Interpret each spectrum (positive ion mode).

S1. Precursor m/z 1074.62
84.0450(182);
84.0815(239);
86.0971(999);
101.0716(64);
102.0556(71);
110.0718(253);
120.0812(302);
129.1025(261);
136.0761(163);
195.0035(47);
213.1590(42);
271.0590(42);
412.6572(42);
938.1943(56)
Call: Small ions: 136.0761 C8H10NO+, 102.0556 C4H8NO2+, 101.0716 C4H9N2O+, 86.0971 C5H12N+, 84.0815 C5H10N+, 84.0450 C4H6NO+. Possible markers: 136.0761 (tyrosine immonium), 86.0971 (leucine or isoleucine immonium), 84.0815 (lysine or pipecolate immonium). Observed at 657 s.

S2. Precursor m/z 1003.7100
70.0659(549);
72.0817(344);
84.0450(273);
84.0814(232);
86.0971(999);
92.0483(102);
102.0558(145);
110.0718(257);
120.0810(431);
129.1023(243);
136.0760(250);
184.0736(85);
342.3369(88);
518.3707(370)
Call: Small ions: 136.0760 C8H10NO+, 102.0558 C4H8NO2+, 86.0971 C5H12N+, 84.0814 C5H10N+, 84.0450 C4H6NO+, 72.0817 C4H10N+, 70.0659 C4H8N+. Possible markers: 136.0760 (tyrosine immonium), 84.0814 (lysine or pipecolate immonium), 84.0450 (glutamate or glutamine fragment). Observed at 658 s.

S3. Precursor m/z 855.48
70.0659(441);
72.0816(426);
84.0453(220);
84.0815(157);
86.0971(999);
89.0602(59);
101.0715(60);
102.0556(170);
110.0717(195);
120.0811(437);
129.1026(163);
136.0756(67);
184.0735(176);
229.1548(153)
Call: Small ions: 110.0717 C5H8N3+, 102.0556 C4H8NO2+, 101.0715 C4H9N2O+, 89.0602 C4H9O2+, 86.0971 C5H12N+, 84.0815 C5H10N+, 84.0453 C4H6NO+, 72.0816 C4H10N+, 70.0659 C4H8N+. Possible markers: 110.0717 (histidine immonium), 84.0815 (lysine or pipecolate immonium), 84.0453 (glutamate or glutamine fragment). Observed at 658 s.

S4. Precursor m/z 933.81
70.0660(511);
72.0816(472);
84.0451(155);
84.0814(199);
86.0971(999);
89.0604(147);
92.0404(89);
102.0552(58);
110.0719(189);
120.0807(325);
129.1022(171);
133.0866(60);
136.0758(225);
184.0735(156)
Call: Small ions: 133.0866 C6H13O3+, 102.0552 C4H8NO2+, 89.0604 C4H9O2+, 86.0971 C5H12N+, 84.0814 C5H10N+, 84.0451 C4H6NO+, 72.0816 C4H10N+, 70.0660 C4H8N+. Possible markers: 84.0814 (lysine or pipecolate immonium), 84.0451 (glutamate or glutamine fragment), 70.0660 (proline immonium). Observed at 658 s.

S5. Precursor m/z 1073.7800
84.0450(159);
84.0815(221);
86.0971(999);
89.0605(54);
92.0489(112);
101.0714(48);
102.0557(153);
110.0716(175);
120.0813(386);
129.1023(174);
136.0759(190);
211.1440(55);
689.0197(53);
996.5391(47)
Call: Small ions: 136.0759 C8H10NO+, 110.0716 C5H8N3+, 102.0557 C4H8NO2+, 89.0605 C4H9O2+, 86.0971 C5H12N+, 84.0815 C5H10N+, 84.0450 C4H6NO+. Possible markers: 136.0759 (tyrosine immonium), 110.0716 (histidine immonium), 86.0971 (leucine or isoleucine immonium). Observed at 658 s.

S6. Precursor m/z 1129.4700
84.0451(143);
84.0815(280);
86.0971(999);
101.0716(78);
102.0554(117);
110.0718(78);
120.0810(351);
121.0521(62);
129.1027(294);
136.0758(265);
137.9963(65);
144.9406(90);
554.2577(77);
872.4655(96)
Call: Small ions: 102.0554 C4H8NO2+, 101.0716 C4H9N2O+, 86.0971 C5H12N+, 84.0815 C5H10N+, 84.0451 C4H6NO+. Possible markers: 86.0971 (leucine or isoleucine immonium), 84.0815 (lysine or pipecolate immonium). Observed at 659 s.

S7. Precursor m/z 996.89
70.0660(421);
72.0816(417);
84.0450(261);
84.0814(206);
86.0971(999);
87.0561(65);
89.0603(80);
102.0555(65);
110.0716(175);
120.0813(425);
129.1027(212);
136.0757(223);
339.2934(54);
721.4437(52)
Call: Small ions: 110.0716 C5H8N3+, 102.0555 C4H8NO2+, 89.0603 C4H9O2+, 87.0561 C3H7N2O+, 86.0971 C5H12N+, 84.0814 C5H10N+, 84.0450 C4H6NO+, 72.0816 C4H10N+, 70.0660 C4H8N+. Possible markers: 110.0716 (histidine immonium), 86.0971 (leucine or isoleucine immonium), 84.0814 (lysine or pipecolate immonium). Observed at 659 s.

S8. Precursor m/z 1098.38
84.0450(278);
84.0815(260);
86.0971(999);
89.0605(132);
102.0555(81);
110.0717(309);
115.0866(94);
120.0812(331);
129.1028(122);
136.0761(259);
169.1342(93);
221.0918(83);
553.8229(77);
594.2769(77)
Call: Small ions: 169.1342 C9H17N2O+, 136.0761 C8H10NO+, 115.0866 C5H11N2O+, 110.0717 C5H8N3+, 102.0555 C4H8NO2+, 89.0605 C4H9O2+, 86.0971 C5H12N+, 84.0815 C5H10N+, 84.0450 C4H6NO+. Possible markers: 136.0761 (tyrosine immonium), 110.0717 (histidine immonium), 86.0971 (leucine or isoleucine immonium). Observed at 659 s.

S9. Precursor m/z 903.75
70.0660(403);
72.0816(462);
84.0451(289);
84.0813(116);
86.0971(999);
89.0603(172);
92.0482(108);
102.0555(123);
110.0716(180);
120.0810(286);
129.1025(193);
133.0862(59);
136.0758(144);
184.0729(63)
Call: Small ions: 133.0862 C6H13O3+, 110.0716 C5H8N3+, 102.0555 C4H8NO2+, 89.0603 C4H9O2+, 86.0971 C5H12N+, 84.0813 C5H10N+, 84.0451 C4H6NO+, 72.0816 C4H10N+, 70.0660 C4H8N+. Possible markers: 110.0716 (histidine immonium), 89.0603 (polyethylene glycol unit), 84.0451 (glutamate or glutamine fragment). Observed at 659 s.

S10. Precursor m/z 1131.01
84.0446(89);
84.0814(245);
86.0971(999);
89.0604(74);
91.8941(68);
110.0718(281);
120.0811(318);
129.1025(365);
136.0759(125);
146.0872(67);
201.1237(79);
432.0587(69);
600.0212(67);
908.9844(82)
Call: Small ions: 136.0759 C8H10NO+, 89.0604 C4H9O2+, 86.0971 C5H12N+, 84.0814 C5H10N+, 84.0446 C4H6NO+. Possible markers: 86.0971 (leucine or isoleucine immonium), 84.0814 (lysine or pipecolate immonium). Observed at 660 s.

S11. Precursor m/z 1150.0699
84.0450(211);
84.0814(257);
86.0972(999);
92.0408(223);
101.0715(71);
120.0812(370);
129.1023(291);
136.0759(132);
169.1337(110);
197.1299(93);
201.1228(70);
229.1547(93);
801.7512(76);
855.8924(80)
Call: Small ions: 101.0715 C4H9N2O+, 86.0972 C5H12N+, 84.0814 C5H10N+, 84.0450 C4H6NO+. Possible markers: 86.0972 (leucine or isoleucine immonium), 84.0814 (lysine or pipecolate immonium), 84.0450 (glutamate or glutamine fragment). Observed at 660 s.

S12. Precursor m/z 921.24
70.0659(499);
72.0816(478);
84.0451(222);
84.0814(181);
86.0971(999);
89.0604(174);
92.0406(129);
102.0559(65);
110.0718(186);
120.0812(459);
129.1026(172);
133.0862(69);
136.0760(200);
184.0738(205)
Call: Small ions: 136.0760 C8H10NO+, 133.0862 C6H13O3+, 102.0559 C4H8NO2+, 89.0604 C4H9O2+, 86.0971 C5H12N+, 84.0814 C5H10N+, 84.0451 C4H6NO+, 72.0816 C4H10N+, 70.0659 C4H8N+. Possible markers: 136.0760 (tyrosine immonium), 89.0604 (polyethylene glycol unit), 84.0814 (lysine or pipecolate immonium). Observed at 661 s.

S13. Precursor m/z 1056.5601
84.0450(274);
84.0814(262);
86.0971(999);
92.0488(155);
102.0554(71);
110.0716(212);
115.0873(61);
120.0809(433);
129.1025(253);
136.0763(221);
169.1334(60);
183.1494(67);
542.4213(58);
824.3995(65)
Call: Small ions: 136.0763 C8H10NO+, 115.0873 C5H11N2O+, 110.0716 C5H8N3+, 102.0554 C4H8NO2+, 86.0971 C5H12N+, 84.0814 C5H10N+, 84.0450 C4H6NO+. Possible markers: 136.0763 (tyrosine immonium), 110.0716 (histidine immonium), 84.0814 (lysine or pipecolate immonium). Observed at 661 s.

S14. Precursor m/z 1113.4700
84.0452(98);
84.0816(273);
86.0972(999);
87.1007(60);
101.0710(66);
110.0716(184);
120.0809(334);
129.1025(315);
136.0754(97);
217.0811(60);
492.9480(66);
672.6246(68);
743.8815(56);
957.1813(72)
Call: Small ions: 110.0716 C5H8N3+, 101.0710 C4H9N2O+, 86.0972 C5H12N+, 84.0816 C5H10N+, 84.0452 C4H6NO+. Possible markers: 110.0716 (histidine immonium), 86.0972 (leucine or isoleucine immonium), 84.0816 (lysine or pipecolate immonium). Observed at 662 s.

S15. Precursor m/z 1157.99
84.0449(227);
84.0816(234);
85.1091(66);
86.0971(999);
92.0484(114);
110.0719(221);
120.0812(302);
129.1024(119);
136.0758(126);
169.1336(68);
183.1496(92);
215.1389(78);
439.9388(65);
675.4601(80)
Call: Small ions: 86.0971 C5H12N+, 84.0816 C5H10N+, 84.0449 C4H6NO+. Possible markers: 86.0971 (leucine or isoleucine immonium), 84.0816 (lysine or pipecolate immonium), 84.0449 (glutamate or glutamine fragment). Observed at 662 s.

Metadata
Sample origin: Nostoc punctiforme
Acquired on: Q Exactive
Preparation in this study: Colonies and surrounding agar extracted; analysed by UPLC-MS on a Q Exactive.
Genotype: pks2 knockout
Strain: ATCC 29133 (PCC 73102)
Study: Nostoc punctiforme ATCC 29133
Accession: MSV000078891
